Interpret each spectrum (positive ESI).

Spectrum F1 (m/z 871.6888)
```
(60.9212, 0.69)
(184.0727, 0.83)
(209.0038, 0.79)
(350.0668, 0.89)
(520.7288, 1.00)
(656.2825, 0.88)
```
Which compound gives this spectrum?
Tentative composition C49H96N2O8P+. Much of the strong signal is not assigned to this ion.

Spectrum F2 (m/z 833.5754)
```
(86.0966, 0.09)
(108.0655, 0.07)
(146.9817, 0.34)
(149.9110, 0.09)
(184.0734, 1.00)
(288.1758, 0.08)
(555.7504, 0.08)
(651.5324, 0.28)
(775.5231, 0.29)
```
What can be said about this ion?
Fragments with one fitting formula: 108.0655 C3H10NO3+, 86.0966 C5H12N+.

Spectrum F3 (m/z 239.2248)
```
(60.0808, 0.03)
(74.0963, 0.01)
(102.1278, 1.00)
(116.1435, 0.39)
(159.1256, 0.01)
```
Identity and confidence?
Fragments with one fitting formula: 116.1435 C7H18N+, 102.1278 C6H16N+.

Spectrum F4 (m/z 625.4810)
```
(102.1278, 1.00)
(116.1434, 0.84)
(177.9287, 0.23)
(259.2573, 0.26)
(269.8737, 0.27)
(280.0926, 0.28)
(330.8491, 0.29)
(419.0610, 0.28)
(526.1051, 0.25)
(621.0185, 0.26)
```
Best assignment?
Fragments with one fitting formula: 116.1434 C7H18N+, 102.1278 C6H16N+. Candidate ion formulas, none certain: C32H69N2O7S+ 0.18.

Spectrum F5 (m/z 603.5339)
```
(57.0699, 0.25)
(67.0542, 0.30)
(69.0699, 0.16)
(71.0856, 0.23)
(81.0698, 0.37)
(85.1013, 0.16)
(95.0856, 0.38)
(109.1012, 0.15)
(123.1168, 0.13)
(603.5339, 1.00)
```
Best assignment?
Likely formula C39H72O5 ([M+H-H2O]+, ion C39H71O4+).
Assigned peaks: 57.0699 = C4H9+; 67.0542 = C5H7+; 69.0699 = C5H9+; 71.0856 = C5H11+; 81.0698 = C6H9+; 85.1013 = C6H13+; 95.0856 = C7H11+; 109.1012 = C8H13+; 123.1168 = C9H15+; 603.5339 = C39H71O4+ (precursor)

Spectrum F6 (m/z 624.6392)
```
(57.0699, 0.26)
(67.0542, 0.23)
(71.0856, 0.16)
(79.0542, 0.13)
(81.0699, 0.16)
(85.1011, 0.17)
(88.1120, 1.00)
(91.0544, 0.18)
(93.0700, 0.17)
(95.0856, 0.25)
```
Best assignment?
Fragments with one fitting formula: 95.0856 C7H11+, 93.0700 C7H9+, 91.0544 C7H7+, 88.1120 C5H14N+, 85.1011 C6H13+, 81.0699 C6H9+, 79.0542 C6H7+, 71.0856 C5H11+, 67.0542 C5H7+, 57.0699 C4H9+. Possible markers: 91.0544 (benzyl or tropylium). Candidate ion formulas, none certain: C39H82N3O2+ 0.38.

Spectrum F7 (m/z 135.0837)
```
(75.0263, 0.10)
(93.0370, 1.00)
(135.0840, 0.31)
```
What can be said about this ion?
Ion formula C6H15OS+; adduct and structure open.
Assigned peaks: 75.0263 = C3H7S+ (C3H8O lost); 93.0370 = C3H9OS+ (C3H6 lost); 135.0840 = C6H15OS+ (precursor)

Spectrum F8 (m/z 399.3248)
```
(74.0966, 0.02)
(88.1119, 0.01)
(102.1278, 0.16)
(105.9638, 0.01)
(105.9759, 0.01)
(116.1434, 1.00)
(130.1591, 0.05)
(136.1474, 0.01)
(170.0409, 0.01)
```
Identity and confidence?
Fragments with one fitting formula: 116.1434 C7H18N+, 102.1278 C6H16N+.

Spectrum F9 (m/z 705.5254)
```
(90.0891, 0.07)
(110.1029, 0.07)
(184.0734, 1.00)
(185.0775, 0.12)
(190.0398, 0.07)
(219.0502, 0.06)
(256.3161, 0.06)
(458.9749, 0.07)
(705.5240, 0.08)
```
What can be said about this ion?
Lipid PC 30:1 (C38H74NO8P, [M+H]+); chains and positions are not fixed. The selected precursor is its M+1 isotope peak.

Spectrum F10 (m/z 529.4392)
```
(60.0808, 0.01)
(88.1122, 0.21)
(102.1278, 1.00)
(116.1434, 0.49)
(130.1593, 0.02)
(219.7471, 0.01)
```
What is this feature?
Candidate ion formulas, none certain: C30H61N2O3S+ 0.55. If right, neutral C30H60N2O3S, [M+H]+. Assuming C30H61N2O3S+: peaks explained: 116.1434 C7H18N+, 102.1278 C6H16N+, 88.1122 C5H14N+.

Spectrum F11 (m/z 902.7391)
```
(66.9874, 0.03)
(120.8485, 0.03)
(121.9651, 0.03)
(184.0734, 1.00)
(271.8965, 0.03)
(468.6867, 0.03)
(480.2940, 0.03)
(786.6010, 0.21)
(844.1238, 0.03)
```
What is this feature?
Tentative composition C51H102N2O8P+.

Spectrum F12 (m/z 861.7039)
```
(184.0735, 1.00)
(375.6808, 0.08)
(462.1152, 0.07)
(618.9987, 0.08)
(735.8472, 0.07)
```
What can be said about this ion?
Likely formula C48H94NO8P ([M+NH4]+, ion C48H98N2O8P+). Likely class: Glycerophospholipids.
Assigned peaks: 184.0735 = C5H15NO4P+

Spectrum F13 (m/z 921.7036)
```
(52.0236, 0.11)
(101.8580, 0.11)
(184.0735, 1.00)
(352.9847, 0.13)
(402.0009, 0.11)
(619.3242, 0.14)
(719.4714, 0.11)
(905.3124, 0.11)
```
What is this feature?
Tentative composition C53H98N2O8P+.
Assigned peaks: 184.0735 = C5H15NO4P+

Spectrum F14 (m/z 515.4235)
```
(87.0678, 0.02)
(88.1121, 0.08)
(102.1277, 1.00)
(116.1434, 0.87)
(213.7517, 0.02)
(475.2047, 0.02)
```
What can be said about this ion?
Fragments with one fitting formula: 116.1434 C7H18N+, 102.1277 C6H16N+, 88.1121 C5H14N+. Candidate ion formulas, none certain: C29H59N2O3S+ 0.38.

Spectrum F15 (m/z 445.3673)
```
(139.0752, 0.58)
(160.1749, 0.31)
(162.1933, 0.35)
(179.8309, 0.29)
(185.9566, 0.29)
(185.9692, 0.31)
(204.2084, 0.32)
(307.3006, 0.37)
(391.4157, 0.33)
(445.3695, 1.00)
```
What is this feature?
Tentative composition C29H49O3+. Much of the strong signal is not assigned to this ion.

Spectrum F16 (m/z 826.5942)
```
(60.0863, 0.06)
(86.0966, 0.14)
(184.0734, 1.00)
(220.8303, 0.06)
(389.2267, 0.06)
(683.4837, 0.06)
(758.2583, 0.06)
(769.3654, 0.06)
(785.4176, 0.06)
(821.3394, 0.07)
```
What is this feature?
Likely the lipid PC 38:4;O (C46H84NO9P, [M+H]+).
Assigned peaks: 86.0966 = C5H12N+; 184.0734 = C5H15NO4P+; 389.2267 = C30H29+

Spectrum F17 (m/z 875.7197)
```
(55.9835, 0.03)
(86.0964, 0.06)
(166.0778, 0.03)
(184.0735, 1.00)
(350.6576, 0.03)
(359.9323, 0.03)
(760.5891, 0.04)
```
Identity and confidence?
Likely formula C49H96NO8P ([M+NH4]+, ion C49H100N2O8P+). Likely class: Glycerophospholipids.
Assigned peaks: 86.0964 = C5H12N+; 184.0735 = C5H15NO4P+

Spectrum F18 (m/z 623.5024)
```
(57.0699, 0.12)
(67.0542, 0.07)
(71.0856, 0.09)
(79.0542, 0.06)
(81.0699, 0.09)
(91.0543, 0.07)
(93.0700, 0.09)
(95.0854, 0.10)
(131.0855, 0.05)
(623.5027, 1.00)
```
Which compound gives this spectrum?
Tentative composition C41H67O4+.
Assigned peaks: 57.0699 = C4H9+; 67.0542 = C5H7+; 71.0856 = C5H11+; 79.0542 = C6H7+; 81.0699 = C6H9+; 91.0543 = C7H7+; 93.0700 = C7H9+; 95.0854 = C7H11+; 131.0855 = C10H11+; 623.5027 = C41H67O4+ (precursor)

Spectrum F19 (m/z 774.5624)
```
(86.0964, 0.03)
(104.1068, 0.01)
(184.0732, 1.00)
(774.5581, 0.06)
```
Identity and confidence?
Likely formula C42H80NO9P ([M+H]+, ion C42H81NO9P+). Likely class: Glycerophospholipids.
Assigned peaks: 184.0732 = C5H15NO4P+; 774.5581 = C42H81NO9P+ (precursor)

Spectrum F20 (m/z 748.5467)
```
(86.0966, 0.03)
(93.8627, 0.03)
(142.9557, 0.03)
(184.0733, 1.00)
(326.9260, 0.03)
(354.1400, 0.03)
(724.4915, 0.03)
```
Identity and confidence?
A weak lead: PS O-34:1, C40H78NO9P, [M+H]+.
Assigned peaks: 184.0733 = C5H15NO4P+

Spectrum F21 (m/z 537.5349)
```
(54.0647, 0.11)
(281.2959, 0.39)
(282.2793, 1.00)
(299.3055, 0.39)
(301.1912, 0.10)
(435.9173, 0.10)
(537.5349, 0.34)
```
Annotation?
[M+H]+ of C34H68N2O2; probably N-[2-(hexadecanoylamino)ethyl]hexadecanamide, CCCCCCCCCCCCCCCC(=O)NCCNC(=O)CCCCCCCCCCCCCCC or a near isomer. Likely class: Fatty Acyls.
Assigned peaks: 281.2959 = C18H37N2+; 282.2793 = C18H36NO+; 299.3055 = C18H39N2O+; 537.5349 = C34H69N2O2+ (precursor)
Ranked candidates for C34H68N2O2 [M+H]+: N-[2-(hexadecanoylamino)ethyl]hexadecanamide, CCCCCCCCCCCCCCCC(=O)NCCNC(=O)CCCCCCCCCCCCCCC 72%; 2-hexyl-N-[2-(2-hexyldecanoylamino)ethyl]decanamide, CCCCCCCCC(CCCCCC)C(=O)NCCNC(=O)C(CCCCCC)CCCCCCCC 4%; other 24%

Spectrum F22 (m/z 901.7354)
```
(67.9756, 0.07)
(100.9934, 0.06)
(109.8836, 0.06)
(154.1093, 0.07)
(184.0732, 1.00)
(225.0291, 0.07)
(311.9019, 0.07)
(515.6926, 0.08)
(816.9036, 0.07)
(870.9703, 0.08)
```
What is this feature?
Tentative composition C51H102N2O8P+.
Assigned peaks: 184.0732 = C5H15NO4P+

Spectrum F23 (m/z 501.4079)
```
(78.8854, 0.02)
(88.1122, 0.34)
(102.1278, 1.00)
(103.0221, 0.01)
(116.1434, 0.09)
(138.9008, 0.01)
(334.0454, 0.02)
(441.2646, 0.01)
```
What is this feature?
Candidate ion formulas, none certain: C28H57N2O3S+ 0.55. If right, neutral C28H56N2O3S, [M+H]+. Assuming C28H57N2O3S+: fragment formulas: 116.1434 C7H18N+, 102.1278 C6H16N+, 88.1122 C5H14N+.

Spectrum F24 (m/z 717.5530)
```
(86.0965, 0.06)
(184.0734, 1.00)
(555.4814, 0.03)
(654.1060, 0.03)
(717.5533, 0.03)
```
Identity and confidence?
Likely formula C39H77N2O7P ([M+H]+, ion C39H78N2O7P+).
Assigned peaks: 86.0965 = C5H12N+; 184.0734 = C5H15NO4P+; 717.5533 = C39H78N2O7P+ (precursor)

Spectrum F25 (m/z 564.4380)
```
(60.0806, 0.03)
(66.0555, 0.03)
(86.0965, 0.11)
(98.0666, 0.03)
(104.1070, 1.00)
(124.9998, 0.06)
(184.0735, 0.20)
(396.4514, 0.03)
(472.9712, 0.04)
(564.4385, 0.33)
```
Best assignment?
Likely formula C30H62NO6P ([M+H]+, ion C30H63NO6P+). Likely class: Glycerophospholipids.
Assigned peaks: 86.0965 = C5H12N+; 104.1070 = C5H14NO+; 124.9998 = C2H6O4P+; 184.0735 = C5H15NO4P+; 564.4385 = C30H63NO6P+ (precursor)

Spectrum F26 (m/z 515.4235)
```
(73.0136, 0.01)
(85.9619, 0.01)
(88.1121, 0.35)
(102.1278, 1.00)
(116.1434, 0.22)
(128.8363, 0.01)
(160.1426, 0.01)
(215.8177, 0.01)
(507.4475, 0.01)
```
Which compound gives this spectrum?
Candidate ion formulas, none certain: C29H59N2O3S+ 0.57. If right, neutral C29H58N2O3S, [M+H]+. Assuming C29H59N2O3S+: fragment formulas: 116.1434 C7H18N+, 102.1278 C6H16N+, 88.1121 C5H14N+.

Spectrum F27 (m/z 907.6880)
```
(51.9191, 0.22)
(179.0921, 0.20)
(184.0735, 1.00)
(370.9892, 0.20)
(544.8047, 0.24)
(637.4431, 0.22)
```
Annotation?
Likely the lipid PC 44:6 (C52H92NO8P, [M+NH4]+).
Assigned peaks: 179.0921 = C7H15O5+; 184.0735 = C5H15NO4P+

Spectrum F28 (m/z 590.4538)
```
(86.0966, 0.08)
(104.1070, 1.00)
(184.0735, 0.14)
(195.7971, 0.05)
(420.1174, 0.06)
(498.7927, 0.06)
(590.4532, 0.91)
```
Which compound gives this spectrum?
A weak lead: LPC O-24:2, C32H64NO6P, [M+H]+.
Assigned peaks: 86.0966 = C5H12N+; 104.1070 = C5H14NO+; 184.0735 = C5H15NO4P+; 590.4532 = C32H65NO6P+ (precursor)

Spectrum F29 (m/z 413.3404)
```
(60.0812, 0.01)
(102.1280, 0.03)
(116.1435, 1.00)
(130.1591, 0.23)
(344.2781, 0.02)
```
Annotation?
Fragments with one fitting formula: 130.1591 C8H20N+, 116.1435 C7H18N+.

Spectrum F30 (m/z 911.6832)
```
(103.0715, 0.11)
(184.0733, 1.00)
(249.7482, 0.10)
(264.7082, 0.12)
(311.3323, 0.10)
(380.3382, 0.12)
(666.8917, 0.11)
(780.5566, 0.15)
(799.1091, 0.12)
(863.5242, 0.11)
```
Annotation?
Tentative composition C51H96N2O9P+.
Assigned peaks: 184.0733 = C5H15NO4P+; 780.5566 = C44H79NO8P+

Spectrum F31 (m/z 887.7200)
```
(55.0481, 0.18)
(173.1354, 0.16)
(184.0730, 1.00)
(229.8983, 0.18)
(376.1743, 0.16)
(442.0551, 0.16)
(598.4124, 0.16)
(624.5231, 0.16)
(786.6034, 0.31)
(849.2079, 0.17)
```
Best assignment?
Likely formula C50H96NO8P ([M+NH4]+, ion C50H100N2O8P+). Likely class: Glycerophospholipids.
Assigned peaks: 184.0730 = C5H15NO4P+; 786.6034 = C44H85NO8P+

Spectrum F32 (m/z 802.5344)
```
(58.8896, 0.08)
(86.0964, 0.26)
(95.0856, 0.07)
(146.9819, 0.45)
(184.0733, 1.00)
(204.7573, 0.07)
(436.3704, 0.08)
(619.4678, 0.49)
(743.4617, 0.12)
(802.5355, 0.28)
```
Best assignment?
Tentative composition C44H78NNaO8P+.
Assigned peaks: 86.0964 = C5H12N+; 95.0856 = C7H11+; 146.9819 = C2H5NaO4P+; 619.4678 = C32H69NaO7P+; 743.4617 = C41H69NaO8P+ (C3H9N lost); 802.5355 = C44H78NNaO8P+ (precursor)

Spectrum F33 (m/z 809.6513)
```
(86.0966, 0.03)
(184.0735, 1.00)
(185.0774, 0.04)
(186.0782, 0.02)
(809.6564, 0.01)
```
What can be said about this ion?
Likely formula C47H89N2O6P ([M+H]+, ion C47H90N2O6P+).
Assigned peaks: 184.0735 = C5H15NO4P+; 809.6564 = C47H90N2O6P+ (precursor)

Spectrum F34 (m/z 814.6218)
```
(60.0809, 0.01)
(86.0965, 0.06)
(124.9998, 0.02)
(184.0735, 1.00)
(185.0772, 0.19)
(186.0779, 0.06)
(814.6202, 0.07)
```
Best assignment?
Likely the lipid PC 38:3 (C46H86NO8P, [M+H]+). The selected precursor is its M+2 isotope peak.
